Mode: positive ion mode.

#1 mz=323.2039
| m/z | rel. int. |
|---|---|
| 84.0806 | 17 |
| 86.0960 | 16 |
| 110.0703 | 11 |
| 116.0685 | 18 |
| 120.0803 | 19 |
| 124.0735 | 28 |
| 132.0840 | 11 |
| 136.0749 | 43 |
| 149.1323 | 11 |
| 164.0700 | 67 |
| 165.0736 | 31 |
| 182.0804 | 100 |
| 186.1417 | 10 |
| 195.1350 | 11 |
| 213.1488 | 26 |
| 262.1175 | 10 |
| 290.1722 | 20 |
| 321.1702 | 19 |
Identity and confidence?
By mass alone: 149.1323 C11H17+, 116.0685 C5H10NO2+, 86.0960 C5H12N+, 84.0806 C5H10N+. RT 160 s.

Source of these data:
Source: Mus musculus
Mass spectrometer: maXis
This injection: antibiotics: none; extract: ethanol-water (9:1); time: 5 months; health: FVB, NASH driven HCC, no IgA; genotype: Iga knockout; treatment: high-fat diet; method: reverse phase C18, ESI positive, maXis Impact HD; material: feces; strain: FVB
Data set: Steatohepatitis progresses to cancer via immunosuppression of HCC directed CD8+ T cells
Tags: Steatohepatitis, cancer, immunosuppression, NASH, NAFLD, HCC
